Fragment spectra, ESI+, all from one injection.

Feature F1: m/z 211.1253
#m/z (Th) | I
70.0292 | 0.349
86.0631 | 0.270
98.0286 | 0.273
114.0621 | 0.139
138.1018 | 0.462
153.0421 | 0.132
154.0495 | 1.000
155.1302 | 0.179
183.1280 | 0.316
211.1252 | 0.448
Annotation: No formula scored well. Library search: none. Eluted at 2.6 min.

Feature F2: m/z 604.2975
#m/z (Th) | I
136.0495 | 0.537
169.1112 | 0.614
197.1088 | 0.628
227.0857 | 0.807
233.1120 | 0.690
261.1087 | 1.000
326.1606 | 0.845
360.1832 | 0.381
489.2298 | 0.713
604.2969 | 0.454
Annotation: No formula scored well. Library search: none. Eluted at 2.7 min.

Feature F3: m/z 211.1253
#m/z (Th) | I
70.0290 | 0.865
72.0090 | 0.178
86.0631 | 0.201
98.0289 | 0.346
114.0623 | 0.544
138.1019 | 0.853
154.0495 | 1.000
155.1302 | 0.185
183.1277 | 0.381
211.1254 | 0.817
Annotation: No formula scored well. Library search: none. Eluted at 2.7 min.

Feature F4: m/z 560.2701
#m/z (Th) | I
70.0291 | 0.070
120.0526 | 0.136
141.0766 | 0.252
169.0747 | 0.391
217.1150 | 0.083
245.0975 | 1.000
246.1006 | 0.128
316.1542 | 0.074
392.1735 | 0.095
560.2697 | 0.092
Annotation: Low-mass fragments fit 141.0766 C5H9N4O+, 70.0291 C3H4NO+. No formula scored well. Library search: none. Eluted at 2.7 min.

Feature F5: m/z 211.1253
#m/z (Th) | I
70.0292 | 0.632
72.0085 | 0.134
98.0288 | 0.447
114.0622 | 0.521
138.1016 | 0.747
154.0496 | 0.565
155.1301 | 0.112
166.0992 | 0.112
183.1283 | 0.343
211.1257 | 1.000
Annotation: No formula scored well. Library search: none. Eluted at 2.7 min.

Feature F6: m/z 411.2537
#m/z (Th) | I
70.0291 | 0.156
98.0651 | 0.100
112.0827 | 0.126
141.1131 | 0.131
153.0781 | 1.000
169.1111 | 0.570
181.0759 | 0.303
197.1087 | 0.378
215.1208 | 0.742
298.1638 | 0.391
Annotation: Low-mass fragments fit 141.1131 C6H13N4+, 70.0291 C3H4NO+. No formula scored well. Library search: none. Eluted at 2.8 min.

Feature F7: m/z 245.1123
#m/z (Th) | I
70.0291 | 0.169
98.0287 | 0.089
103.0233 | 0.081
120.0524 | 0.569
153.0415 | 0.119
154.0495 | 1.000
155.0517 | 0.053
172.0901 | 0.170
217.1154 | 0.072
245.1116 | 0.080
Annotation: Mass differences fit C3H9NO2 to 154.0495. Low-mass fragments fit 154.0495 C7H8NO3+, 70.0291 C3H4NO+. No formula scored well. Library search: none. Eluted at 2.9 min.

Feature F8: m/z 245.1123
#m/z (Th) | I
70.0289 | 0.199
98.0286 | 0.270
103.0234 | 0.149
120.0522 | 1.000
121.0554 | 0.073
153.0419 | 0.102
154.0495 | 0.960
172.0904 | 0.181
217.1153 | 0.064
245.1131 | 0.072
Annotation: Mass differences fit C3H9NO2 to 154.0495. Low-mass fragments fit 154.0495 C7H8NO3+, 70.0289 C3H4NO+. No formula scored well. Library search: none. Eluted at 3.0 min.

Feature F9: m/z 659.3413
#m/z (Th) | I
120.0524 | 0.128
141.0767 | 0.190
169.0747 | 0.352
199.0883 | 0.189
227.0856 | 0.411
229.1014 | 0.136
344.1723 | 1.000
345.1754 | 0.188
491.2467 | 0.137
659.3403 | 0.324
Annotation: Best ion formula, uncertain: C32H47N6O9+. This spectrum alone may not be enough to confirm it. Eluted at 3.0 min.
Ranked candidates for C32H46N6O9 [M+H]+: CC(N)C(=O)N1CCCC1C(=O)NC(Cc1ccccc1)C(=O)N1CCCC1C(=O)NC(CCC(=O)O)C(=O)NC(C(=O)O)C(C)C (in silico): 15%; none of these: 85%

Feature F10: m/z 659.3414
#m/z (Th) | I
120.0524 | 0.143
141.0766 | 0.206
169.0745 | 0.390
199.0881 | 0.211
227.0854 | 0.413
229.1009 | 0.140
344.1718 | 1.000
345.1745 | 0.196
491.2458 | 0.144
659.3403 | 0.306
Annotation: Best ion formula, uncertain: C32H47N6O9+. This spectrum alone may not be enough to confirm it. Eluted at 3.1 min.
Ranked candidates for C32H46N6O9 [M+H]+: CC(N)C(=O)N1CCCC1C(=O)NC(Cc1ccccc1)C(=O)N1CCCC1C(=O)NC(CCC(=O)O)C(=O)NC(C(=O)O)C(C)C (in silico): 15%; none of these: 85%

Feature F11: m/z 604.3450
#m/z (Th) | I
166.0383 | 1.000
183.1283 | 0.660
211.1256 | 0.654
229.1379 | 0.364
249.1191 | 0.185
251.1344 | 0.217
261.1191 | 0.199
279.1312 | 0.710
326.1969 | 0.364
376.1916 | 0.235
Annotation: No formula scored well. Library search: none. Eluted at 3.2 min.

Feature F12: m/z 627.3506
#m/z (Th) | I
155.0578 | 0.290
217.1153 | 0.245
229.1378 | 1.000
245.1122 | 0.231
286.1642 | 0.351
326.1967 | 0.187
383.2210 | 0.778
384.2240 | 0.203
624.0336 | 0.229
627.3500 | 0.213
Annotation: No formula scored well. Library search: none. Eluted at 3.2 min.

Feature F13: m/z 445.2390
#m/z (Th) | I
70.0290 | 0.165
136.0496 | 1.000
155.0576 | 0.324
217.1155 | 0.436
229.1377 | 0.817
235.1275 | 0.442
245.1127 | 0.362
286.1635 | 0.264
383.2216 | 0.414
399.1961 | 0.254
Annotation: Probably not a sample metabolite as such: magnesium adduct ion, MgC17H38N2O8Na+. Eluted at 3.4 min.

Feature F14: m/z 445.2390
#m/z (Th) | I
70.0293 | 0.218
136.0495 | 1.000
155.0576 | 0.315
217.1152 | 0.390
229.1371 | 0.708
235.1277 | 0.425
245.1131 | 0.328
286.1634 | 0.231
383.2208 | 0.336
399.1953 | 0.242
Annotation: Probably not a sample metabolite as such: magnesium adduct ion, MgC17H38N2O8Na+. Eluted at 3.4 min.

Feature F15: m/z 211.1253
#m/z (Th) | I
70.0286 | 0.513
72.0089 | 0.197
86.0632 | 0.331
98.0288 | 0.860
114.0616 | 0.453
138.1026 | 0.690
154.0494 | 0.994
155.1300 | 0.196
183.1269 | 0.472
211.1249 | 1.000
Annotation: No formula scored well. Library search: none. Eluted at 3.5 min.

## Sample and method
Source given for the study: Skin microbe isolates
Mass spectrometer: impact HD
Study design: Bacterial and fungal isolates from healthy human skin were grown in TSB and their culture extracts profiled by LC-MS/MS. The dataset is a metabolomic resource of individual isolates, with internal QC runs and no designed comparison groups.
Run details: material: culture extract of skin isolate; extract: SPE HLB, 100% MeOH elution; medium: TSB; setting: human skin isolate
Project: Human Skin Microbiome Isolates
Keywords: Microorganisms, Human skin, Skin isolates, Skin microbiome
